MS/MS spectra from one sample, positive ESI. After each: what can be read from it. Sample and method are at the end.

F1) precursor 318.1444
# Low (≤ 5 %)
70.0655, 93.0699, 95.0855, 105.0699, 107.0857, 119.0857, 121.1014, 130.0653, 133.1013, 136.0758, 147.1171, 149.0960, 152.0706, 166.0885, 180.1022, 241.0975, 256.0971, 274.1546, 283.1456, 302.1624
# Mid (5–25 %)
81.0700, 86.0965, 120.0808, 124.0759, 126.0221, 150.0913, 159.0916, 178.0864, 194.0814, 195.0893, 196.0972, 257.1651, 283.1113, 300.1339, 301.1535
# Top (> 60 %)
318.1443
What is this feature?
Mass differences fit H2O to 300.1339, CO2 to 274.1546. Fragments with one fitting formula: 159.0916 C10H11N2+, 147.1171 C11H15+, 133.1013 C10H13+, 130.0653 C9H8N+, 121.1014 C9H13+, 120.0808 C8H10N+, 119.0857 C9H11+, 107.0857 C8H11+, 105.0699 C8H9+, 95.0855 C7H11+, 93.0699 C7H9+, 86.0965 C5H12N+, 81.0700 C6H9+, 70.0655 C4H8N+. Often a marker: 159.0916 (tryptophan immonium), 130.0653 (indole methylene), 120.0808 (phenylalanine immonium); isomers are possible. Elutes at 2.6 min.

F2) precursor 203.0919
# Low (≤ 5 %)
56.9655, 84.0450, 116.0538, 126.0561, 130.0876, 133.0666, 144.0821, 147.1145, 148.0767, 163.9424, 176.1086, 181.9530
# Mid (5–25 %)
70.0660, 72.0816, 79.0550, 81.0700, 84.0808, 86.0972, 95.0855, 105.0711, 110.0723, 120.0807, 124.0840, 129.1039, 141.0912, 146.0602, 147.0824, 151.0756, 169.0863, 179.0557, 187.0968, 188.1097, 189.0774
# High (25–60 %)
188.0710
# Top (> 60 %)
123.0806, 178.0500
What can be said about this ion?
Fragments with one fitting formula: 120.0807 C8H10N+, 95.0855 C7H11+, 84.0808 C5H10N+, 81.0700 C6H9+, 79.0550 C6H7+, 72.0816 C4H10N+, 70.0660 C4H8N+. Elutes at 1.6 min.

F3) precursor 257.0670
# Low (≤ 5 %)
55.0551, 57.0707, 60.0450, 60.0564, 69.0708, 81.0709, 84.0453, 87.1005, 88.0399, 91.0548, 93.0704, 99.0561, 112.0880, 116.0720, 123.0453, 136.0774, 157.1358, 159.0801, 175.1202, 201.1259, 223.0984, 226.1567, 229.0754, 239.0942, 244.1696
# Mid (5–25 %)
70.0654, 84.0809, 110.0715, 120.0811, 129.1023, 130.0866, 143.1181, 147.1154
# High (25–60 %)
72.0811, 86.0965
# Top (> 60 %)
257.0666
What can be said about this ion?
Ion formula probably C11H14NO4S+. The selected precursor is its M+1 isotope peak. Elutes at 1.9 min.

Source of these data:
Sample origin: Mus musculus
MS platform: Q-Exactive
Preparation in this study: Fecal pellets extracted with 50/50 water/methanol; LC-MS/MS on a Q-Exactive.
Sample: latitude and longitude as deposited: 32.84 N, 117.26 W; dose: 4 weeks; material: feces; treatment: room air control; extract: 50/50 water/methanol; genotype: LDLR knockout; medium: high-fat diet; time: collection 5; cage: 11; setting: On counter
Title: Mouse Fecal Metabolites
Keywords: Mouse, Fecal, Feces
MassIVE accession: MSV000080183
